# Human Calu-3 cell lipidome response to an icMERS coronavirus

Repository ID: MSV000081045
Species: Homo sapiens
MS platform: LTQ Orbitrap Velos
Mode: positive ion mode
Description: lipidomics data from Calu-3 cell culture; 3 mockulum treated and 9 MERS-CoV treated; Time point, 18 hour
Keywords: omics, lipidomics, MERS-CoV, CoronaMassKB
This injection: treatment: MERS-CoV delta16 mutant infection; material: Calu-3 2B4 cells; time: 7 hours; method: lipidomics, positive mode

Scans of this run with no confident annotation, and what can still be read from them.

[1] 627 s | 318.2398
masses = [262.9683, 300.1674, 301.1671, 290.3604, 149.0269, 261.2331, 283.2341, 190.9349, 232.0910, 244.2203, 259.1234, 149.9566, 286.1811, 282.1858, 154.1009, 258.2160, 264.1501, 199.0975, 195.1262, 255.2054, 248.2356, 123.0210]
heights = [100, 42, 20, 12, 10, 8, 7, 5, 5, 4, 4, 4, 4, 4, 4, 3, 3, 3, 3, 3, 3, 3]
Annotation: Composition C18H33NNaO2+; not identified further. This ion alone may not settle the call.

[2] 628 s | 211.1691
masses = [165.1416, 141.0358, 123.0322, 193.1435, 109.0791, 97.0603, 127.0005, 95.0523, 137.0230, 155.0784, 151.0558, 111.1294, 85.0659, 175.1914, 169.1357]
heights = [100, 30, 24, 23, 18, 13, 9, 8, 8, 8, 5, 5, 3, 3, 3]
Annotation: Composition C13H23O2+; not identified further. A better scan would help confirm this. Much of the strong signal is not assigned to this ion.

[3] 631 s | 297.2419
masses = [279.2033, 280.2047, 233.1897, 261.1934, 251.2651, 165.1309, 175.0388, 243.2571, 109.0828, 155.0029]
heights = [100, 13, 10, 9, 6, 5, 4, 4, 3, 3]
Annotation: Ion formula probably C18H33O3+. Much of the strong signal is not assigned to this ion.

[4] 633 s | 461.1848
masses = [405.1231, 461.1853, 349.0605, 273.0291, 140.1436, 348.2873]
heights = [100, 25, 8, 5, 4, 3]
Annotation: Ranked ion formulas (unconfirmed): C30H25N2O3+ (score 0.52, explains 81%). The first would be C30H24N2O3 as [M+H]+. Neutral losses: C4H8 to 405.1231.

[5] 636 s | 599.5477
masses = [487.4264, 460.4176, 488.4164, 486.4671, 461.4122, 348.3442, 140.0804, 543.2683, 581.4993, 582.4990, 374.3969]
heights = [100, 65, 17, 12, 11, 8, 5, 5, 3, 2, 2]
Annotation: Ion formula probably C35H67N8+. A better scan would help confirm this.

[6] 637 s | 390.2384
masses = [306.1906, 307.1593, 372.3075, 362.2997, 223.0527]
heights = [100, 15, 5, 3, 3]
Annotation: Ion formula probably C21H32N3O4+. A better scan would help confirm this. Much of the strong signal is not assigned to this ion.

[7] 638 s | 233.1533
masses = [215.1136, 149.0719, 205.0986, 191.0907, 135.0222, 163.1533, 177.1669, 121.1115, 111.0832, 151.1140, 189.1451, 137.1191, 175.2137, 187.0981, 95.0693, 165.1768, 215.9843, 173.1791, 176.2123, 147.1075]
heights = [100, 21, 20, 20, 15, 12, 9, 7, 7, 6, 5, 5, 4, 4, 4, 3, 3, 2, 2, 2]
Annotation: Composition C15H21O2+; not identified further. A better scan would help confirm this. Much of the strong signal is not assigned to this ion.

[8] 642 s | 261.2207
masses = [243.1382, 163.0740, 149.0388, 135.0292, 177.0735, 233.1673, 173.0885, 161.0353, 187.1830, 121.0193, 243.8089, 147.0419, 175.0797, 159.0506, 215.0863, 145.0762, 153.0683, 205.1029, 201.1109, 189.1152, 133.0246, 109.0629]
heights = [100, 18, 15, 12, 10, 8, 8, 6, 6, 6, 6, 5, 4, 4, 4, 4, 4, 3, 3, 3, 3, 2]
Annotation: Ion formula probably C18H29O+. A better scan would help confirm this. Much of the strong signal is not assigned to this ion.

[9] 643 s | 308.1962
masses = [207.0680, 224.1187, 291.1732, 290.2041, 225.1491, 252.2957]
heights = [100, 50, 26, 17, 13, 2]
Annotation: Ion formula probably C16H26N3O3+. Much of the strong signal is not assigned to this ion.

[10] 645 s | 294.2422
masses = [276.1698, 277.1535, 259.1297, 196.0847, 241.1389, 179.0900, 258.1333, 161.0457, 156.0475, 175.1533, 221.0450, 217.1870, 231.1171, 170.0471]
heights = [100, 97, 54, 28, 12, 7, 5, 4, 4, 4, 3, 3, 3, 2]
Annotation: Ion formula probably C18H32NO2+. This ion alone may not settle the call. Much of the strong signal is not assigned to this ion.

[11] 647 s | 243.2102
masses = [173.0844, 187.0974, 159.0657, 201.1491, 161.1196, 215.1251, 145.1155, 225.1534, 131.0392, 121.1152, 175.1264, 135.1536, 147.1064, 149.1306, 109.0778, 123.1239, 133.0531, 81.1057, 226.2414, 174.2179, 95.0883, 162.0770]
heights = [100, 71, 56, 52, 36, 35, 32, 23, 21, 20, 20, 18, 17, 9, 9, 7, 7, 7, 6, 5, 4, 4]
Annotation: Composition C18H27+; not identified further. A better scan would help confirm this. Much of the strong signal is not assigned to this ion.

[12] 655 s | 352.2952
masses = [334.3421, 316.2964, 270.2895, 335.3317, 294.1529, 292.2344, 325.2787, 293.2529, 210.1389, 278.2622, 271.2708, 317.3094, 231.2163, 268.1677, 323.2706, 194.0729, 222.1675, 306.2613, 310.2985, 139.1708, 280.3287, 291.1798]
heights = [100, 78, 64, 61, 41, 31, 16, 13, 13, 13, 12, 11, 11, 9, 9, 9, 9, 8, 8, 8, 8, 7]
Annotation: Ion formula probably C20H38N3O2+. A better scan would help confirm this. Much of the strong signal is not assigned to this ion.

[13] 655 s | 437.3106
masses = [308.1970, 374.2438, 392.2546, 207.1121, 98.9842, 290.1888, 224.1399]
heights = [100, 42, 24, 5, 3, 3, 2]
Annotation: Ion formula probably C23H41N4O4+. Confidence 0.54.
Peak formulas, by exact mass: 207.1121: C11H15N2O2+ | 308.1970: C16H26N3O3+ (C7H15NO lost) | 374.2438: C21H32N3O3+ (C2H9NO lost) | 392.2546: C21H34N3O4+ (C2H7N lost)

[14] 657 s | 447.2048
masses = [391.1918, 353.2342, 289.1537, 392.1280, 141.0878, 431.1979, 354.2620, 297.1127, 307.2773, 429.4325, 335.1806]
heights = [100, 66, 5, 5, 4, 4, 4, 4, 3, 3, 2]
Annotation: Ranked ion formulas (unconfirmed): C22H31N4O4S+ (score 0.22, explains 62%).

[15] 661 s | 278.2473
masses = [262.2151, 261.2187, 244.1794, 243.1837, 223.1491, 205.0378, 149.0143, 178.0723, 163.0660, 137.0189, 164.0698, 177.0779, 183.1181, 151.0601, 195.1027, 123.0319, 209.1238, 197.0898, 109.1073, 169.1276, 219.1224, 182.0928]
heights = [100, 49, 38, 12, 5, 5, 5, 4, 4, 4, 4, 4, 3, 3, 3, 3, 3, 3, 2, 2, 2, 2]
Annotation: Composition C18H32NO+; not identified further. A better scan would help confirm this.

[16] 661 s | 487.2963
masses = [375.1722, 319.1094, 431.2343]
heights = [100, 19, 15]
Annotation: Tentatively CC(C)(C)c1cc2c(c(C(C)(C)C)c1)OP(=O)(O)Oc1c(cc(C(C)(C)C)cc1C(C)(C)C)C2 (C29H43O4P, [M+H]+). Class: Organic phosphoric acids and derivatives. Confidence 0.53.
Peak formulas, by exact mass: 319.1094: C17H20O4P+ (C12H24 lost) | 375.1722: C21H28O4P+ (C8H16 lost) | 431.2343: C25H36O4P+ (C4H8 lost)
Possible structures for C29H43O4P [M+H]+ (probability): CC(C)(C)c1cc2c(c(C(C)(C)C)c1)OP(=O)(O)Oc1c(cc(C(C)(C)C)cc1C(C)(C)C)C2, p=0.53 | CC(C)(C)c1ccc2c(C(C)(C)C)c1Cc1c(C(C)(C)C)ccc(c1C(C)(C)C)OP(=O)(O)O2, p=0.04 | COP1(=O)Oc2c(cc(C(C)(C)C)cc2C(C)(C)C)-c2cc(C(C)(C)C)cc(C(C)(C)C)c2O1, p=0.04 | CC(C)(C)c1cc2c(c(C(C)(C)C)c1)Cc1c(cc(C(C)(C)C)cc1C(C)(C)C)OP(=O)(O)O2, p=0.04 | not listed, p=0.35

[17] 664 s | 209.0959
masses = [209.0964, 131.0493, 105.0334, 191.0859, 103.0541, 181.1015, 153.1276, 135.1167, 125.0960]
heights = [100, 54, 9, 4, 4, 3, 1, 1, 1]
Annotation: [M+H]+ of C15H12O, probably Chalcone, O=C(C=Cc1ccccc1)c1ccccc1. Confidence 0.88.
Peak formulas, by exact mass: 103.0541: C8H7+ (C7H6O lost) | 105.0334: C7H5O+ benzoyl | 131.0493: C9H7O+ (C6H6 lost) | 181.1015: C14H13+ (CO lost) | 191.0859: C15H11+ (H2O lost) | 209.0964: C15H13O+ precursor
Possible structures for C15H12O [M+H]+ (probability): Chalcone, O=C(C=Cc1ccccc1)c1ccccc1, p=0.88 | not listed, p=0.12

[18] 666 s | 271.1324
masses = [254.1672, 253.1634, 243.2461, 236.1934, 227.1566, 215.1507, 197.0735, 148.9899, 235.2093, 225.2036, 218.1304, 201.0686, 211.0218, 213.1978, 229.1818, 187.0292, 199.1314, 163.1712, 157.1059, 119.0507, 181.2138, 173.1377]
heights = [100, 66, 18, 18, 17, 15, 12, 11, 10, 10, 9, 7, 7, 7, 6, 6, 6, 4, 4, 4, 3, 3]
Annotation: Composition C17H19O3+; not identified further. A better scan would help confirm this. Much of the strong signal is not assigned to this ion.

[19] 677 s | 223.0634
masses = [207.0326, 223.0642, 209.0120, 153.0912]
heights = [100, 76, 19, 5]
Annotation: Reads as siloxane background ion. Confidence 0.95.

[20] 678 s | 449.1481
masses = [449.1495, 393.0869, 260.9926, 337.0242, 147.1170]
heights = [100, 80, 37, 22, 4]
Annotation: Ranked ion formulas (unconfirmed): C20H25N4O6S+ (score 0.49, explains 96%). Neutral losses: C4H8 to 393.0869.

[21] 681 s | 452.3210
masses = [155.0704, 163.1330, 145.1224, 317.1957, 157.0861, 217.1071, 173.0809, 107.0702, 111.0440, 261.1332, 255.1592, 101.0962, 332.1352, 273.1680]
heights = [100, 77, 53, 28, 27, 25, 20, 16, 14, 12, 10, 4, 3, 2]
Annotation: [M+NH4]+ of C22H42O8, probably Bis[2-(2-butoxyethoxy)ethyl] hexandioate, CCCCOCCOCCOC(=O)CCCCC(=O)OCCOCCOCCCC. Confidence 0.72.
Peak formulas, by exact mass: 107.0702: C4H11O3+ | 111.0440: C6H7O2+ | 145.1224: C8H17O2+ | 155.0704: C8H11O3+ | 157.0861: C8H13O3+ | 163.1330: C8H19O3+ | 173.0809: C8H13O4+ | 217.1071: C10H17O5+
Possible structures for C22H42O8 [M+NH4]+ (probability): Bis[2-(2-butoxyethoxy)ethyl] hexandioate, CCCCOCCOCCOC(=O)CCCCC(=O)OCCOCCOCCCC, p=0.72 | bis[2-[2-(2-methylpropoxy)ethoxy]ethyl] hexanedioate, CC(C)COCCOCCOC(=O)CCCCC(=O)OCCOCCOCC(C)C, p=0.07 | bis[2-(2-butoxyethoxy)ethyl] 3-methylpentanedioate, CCCCOCCOCCOC(=O)CC(C)CC(=O)OCCOCCOCCCC, p=0.03 | not listed, p=0.18

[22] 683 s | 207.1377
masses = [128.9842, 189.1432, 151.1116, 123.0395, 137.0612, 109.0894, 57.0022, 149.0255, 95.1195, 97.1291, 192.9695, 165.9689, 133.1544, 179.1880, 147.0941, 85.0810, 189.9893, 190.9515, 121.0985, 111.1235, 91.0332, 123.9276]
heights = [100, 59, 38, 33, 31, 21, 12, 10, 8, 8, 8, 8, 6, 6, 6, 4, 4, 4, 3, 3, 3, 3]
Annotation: Composition C13H19O2+; not identified further. A better scan would help confirm this. Much of the strong signal is not assigned to this ion.
